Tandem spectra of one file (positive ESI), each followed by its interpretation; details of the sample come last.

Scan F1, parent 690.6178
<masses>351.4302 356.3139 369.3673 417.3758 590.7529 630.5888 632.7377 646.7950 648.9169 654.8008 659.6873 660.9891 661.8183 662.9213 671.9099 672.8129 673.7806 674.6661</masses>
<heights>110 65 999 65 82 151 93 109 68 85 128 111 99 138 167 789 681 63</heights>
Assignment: Best ion formula, uncertain: C47H80NO2+. A better scan would help confirm this. Observed at 71.9 min.

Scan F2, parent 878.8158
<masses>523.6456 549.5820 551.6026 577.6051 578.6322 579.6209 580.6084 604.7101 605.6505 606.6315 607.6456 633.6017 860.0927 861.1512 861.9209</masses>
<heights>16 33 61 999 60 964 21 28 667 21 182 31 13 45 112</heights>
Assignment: Best ion formula, uncertain: C55H108NO6+. A better scan would help confirm this. Observed at 71.9 min.

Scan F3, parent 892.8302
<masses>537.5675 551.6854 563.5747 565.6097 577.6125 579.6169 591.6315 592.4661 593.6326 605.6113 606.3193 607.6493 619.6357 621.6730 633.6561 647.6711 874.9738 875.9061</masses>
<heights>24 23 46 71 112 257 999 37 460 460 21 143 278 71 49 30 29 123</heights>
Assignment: The ion is C56H110NO6+. Class: Glycerolipids. A better scan would help confirm this. Observed at 72.0 min.
Fragment ions: 633.6561 C43H85O2+; 619.6357 C42H83O2+; 563.5747 C38H75O2+

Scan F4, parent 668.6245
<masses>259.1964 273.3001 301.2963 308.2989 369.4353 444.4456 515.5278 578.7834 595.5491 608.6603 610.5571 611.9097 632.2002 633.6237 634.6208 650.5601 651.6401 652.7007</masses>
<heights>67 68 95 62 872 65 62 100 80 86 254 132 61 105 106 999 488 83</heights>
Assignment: Best ion formula, uncertain: C41H82NO5+. A better scan would help confirm this. Observed at 72.0 min.

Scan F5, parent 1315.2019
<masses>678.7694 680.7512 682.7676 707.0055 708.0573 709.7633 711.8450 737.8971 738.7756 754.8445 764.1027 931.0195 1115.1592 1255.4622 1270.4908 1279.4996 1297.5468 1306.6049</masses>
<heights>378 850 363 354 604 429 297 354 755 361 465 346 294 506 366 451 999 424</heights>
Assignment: The ion is C90H156NO4+. Another ion of the same compound would help confirm this. Much of the strong signal is not assigned to this ion. Observed at 72.1 min.

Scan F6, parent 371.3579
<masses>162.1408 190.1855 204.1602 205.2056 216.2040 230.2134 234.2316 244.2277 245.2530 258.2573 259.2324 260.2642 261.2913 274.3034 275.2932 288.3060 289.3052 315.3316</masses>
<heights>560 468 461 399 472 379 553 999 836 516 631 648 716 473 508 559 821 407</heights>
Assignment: Formula: undetermined. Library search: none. Observed at 72.1 min.

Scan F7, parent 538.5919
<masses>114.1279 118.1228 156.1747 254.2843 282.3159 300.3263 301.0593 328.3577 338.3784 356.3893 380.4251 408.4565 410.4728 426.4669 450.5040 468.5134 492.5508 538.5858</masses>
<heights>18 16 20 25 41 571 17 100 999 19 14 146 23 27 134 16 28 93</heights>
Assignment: Ion C36H76NO+, likely [M+H]+ of C36H75NO; structure open. Class: Organonitrogen compounds. Observed at 72.2 min.
Fragment ions: 450.5040 C31H64N+ (C5H12O lost); 408.4565 C28H58N+; 338.3784 C23H48N+; 328.3577 C21H46NO+; 300.3263 C19H42NO+; 282.3159 C19H40N+

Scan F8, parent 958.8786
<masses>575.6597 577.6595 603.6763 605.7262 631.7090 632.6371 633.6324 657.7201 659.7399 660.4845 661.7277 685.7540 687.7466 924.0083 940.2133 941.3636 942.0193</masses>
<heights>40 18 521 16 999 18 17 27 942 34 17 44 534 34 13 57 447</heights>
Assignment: Best ion formula, uncertain: C61H116NO6+. Observed at 72.2 min.
Fragment ions: 685.7540 C49H97+; 659.7399 C47H95+; 631.7090 C45H91+; 603.6763 C43H87+

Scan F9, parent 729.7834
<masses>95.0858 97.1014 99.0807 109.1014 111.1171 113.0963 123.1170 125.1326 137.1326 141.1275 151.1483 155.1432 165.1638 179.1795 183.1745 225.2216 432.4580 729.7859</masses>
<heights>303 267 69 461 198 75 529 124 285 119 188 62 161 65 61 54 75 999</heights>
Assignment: Formula candidates: C51H101O+ 0.62. The first would be C51H100O as [M+H]+. Under C51H101O+: main product ions: 225.2216 C15H29O+, 183.1745 C12H23O+, 179.1795 C13H23+, 165.1638 C12H21+, 155.1432 C10H19O+, 151.1483 C11H19+, 141.1275 C9H17O+, 137.1326 C10H17+, 125.1326 C9H17+, 123.1170 C9H15+, 113.0963 C7H13O+, 111.1171 C8H15+, 109.1014 C8H13+, 99.0807 C6H11O+, 97.1014 C7H13+, 95.0858 C7H11+. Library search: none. Observed at 72.3 min.

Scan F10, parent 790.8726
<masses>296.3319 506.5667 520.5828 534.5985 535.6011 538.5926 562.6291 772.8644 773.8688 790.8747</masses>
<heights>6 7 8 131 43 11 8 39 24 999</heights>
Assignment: [M+H]+ of C54H111NO; a weak lead is N,N-dioctadecyloctadecan-1-amine oxide, CCCCCCCCCCCCCCCCCC[N+]([O-])(CCCCCCCCCCCCCCCCCC)CCCCCCCCCCCCCCCCCC or something close to it. Observed at 72.3 min.
Fragment ions: 790.8747 C54H112NO+ (precursor); 772.8644 C54H110N+ (H2O lost); 562.6291 C39H80N+; 538.5926 C36H76NO+; 534.5985 C37H76N+; 520.5828 C36H74N+; 506.5667 C35H72N+; 296.3319 C20H42N+
Structure candidates for C54H111NO [M+H]+, most likely first: 0.60 N,N-dioctadecyloctadecan-1-amine oxide, CCCCCCCCCCCCCCCCCC[N+]([O-])(CCCCCCCCCCCCCCCCCC)CCCCCCCCCCCCCCCCCC; 0.40 none of these

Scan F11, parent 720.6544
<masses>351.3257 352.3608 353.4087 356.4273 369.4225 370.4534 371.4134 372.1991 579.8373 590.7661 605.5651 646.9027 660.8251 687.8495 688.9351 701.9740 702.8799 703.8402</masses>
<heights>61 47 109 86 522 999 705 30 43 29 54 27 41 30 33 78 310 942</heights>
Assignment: Best ion formula, uncertain: C45H86NO5+. A better scan would help confirm this. Much of the strong signal is not assigned to this ion. Observed at 72.3 min.

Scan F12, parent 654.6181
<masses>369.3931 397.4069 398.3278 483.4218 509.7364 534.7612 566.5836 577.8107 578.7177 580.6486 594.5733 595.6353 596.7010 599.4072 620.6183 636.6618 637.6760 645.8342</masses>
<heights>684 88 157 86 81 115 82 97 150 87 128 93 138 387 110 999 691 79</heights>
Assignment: The ion is C44H80NO2+. A better scan would help confirm this. Observed at 72.4 min.

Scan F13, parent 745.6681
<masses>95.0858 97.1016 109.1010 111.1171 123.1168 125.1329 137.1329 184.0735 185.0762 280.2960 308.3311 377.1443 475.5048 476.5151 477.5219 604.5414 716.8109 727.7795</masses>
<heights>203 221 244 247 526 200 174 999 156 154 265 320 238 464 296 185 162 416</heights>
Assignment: Low-mass fragments fit 137.1329 C10H17+, 125.1329 C9H17+, 123.1168 C9H15+, 111.1171 C8H15+, 97.1016 C7H13+, 95.0858 C7H11+. Formula: undetermined. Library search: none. Observed at 72.4 min.

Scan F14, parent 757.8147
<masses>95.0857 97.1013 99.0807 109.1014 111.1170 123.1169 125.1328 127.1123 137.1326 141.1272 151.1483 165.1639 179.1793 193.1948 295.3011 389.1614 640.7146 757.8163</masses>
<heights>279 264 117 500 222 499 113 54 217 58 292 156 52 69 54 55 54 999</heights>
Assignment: Low-mass fragments fit 165.1639 C12H21+, 151.1483 C11H19+, 137.1326 C10H17+, 125.1328 C9H17+, 123.1169 C9H15+, 111.1170 C8H15+, 109.1014 C8H13+, 97.1013 C7H13+, 95.0857 C7H11+. Formula candidates: C53H105O+ 0.37. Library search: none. Observed at 72.6 min.

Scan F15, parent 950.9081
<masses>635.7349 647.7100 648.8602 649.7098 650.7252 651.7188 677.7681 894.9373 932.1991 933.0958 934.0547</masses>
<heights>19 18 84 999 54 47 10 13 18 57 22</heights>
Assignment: Best ion formula, uncertain: C60H120NO6+. A better scan would help confirm this. Observed at 72.6 min.

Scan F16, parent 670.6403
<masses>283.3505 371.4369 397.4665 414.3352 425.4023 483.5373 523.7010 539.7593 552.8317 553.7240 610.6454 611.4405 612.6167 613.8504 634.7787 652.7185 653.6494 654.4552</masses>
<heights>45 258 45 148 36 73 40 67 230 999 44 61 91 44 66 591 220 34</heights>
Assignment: Likely inorganic or metal-containing ion. A better scan would help confirm this. Observed at 72.7 min.

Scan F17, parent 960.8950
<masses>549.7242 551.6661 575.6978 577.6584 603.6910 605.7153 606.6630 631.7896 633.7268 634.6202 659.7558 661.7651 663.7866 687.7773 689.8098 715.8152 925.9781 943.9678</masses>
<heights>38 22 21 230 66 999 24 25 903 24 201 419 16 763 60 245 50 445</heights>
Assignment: Best ion formula, uncertain: C61H118NO6+. Observed at 72.8 min.

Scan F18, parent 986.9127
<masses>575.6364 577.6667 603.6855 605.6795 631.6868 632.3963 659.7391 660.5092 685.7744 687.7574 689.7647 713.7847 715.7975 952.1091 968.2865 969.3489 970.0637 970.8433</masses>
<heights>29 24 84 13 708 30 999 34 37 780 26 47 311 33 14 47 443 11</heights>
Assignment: Best ion formula, uncertain: C63H120NO6+. Observed at 72.8 min.
Fragment ions: 713.7847 C51H101+; 659.7391 C47H95+; 603.6855 C43H87+

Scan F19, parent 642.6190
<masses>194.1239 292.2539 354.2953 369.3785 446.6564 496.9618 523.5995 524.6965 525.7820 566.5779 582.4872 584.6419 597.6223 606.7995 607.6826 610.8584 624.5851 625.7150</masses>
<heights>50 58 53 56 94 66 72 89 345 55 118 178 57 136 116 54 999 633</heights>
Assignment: Best ion formula, uncertain: C43H80NO2+. A better scan would help confirm this. Observed at 72.8 min.

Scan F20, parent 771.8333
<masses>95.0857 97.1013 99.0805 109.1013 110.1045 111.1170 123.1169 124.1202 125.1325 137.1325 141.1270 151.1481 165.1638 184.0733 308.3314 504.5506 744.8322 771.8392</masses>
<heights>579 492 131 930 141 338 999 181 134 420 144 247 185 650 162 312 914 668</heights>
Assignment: Low-mass fragments fit 137.1325 C10H17+, 125.1325 C9H17+, 123.1169 C9H15+, 111.1170 C8H15+, 109.1013 C8H13+, 97.1013 C7H13+, 95.0857 C7H11+. Formula: undetermined. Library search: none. Observed at 73.0 min.

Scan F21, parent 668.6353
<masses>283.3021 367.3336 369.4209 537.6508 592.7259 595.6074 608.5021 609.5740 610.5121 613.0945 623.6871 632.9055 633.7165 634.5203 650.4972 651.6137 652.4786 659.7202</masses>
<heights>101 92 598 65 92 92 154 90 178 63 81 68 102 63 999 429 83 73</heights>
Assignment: Best ion formula, uncertain: C45H82NO2+. A better scan would help confirm this. Observed at 73.1 min.

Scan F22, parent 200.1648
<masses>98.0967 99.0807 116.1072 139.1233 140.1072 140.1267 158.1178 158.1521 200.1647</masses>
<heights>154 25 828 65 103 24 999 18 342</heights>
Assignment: Ion C11H22NO2+, likely [M+H]+ of C11H21NO2; structure open. Observed at 73.1 min.
Fragment ions: 200.1647 C11H22NO2+ (precursor); 158.1178 C8H16NO2+ (C3H6 lost); 140.1072 C8H14NO+ (C3H8O lost); 116.1072 C6H14NO+ (C5H8O lost); 98.0967 C6H12N+

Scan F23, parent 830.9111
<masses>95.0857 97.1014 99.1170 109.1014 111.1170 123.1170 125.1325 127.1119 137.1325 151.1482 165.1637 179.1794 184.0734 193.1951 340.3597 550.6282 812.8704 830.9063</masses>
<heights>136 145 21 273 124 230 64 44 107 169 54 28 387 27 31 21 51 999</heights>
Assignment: Low-mass fragments fit 151.1482 C11H19+, 137.1325 C10H17+, 125.1325 C9H17+, 123.1170 C9H15+, 111.1170 C8H15+, 109.1014 C8H13+, 99.1170 C7H15+, 97.1014 C7H13+, 95.0857 C7H11+. Formula: undetermined. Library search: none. Observed at 73.1 min.

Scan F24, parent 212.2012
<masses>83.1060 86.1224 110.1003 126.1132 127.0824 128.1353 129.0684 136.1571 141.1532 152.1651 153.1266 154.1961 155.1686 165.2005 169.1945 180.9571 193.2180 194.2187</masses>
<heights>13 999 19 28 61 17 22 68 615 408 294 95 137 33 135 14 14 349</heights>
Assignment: Best ion formula, uncertain: C13H26NO+. A better scan would help confirm this. Much of the strong signal is not assigned to this ion. Observed at 73.3 min.

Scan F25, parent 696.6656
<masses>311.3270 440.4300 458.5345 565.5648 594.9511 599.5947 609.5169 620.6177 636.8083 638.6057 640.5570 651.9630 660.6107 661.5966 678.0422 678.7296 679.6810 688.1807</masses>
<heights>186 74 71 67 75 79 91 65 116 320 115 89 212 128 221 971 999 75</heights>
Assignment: Best ion formula, uncertain: C47H86NO2+. A better scan would help confirm this. Observed at 73.6 min.

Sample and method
Species: Homo sapiens
MS platform: LTQ Orbitrap Velos
Study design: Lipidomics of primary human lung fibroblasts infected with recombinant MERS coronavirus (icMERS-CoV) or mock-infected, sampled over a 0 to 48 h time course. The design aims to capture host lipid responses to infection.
Time: 24 h
Method: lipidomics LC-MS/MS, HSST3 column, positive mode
Material: primary lung fibroblasts
Treatment: mock infection (control)
Study: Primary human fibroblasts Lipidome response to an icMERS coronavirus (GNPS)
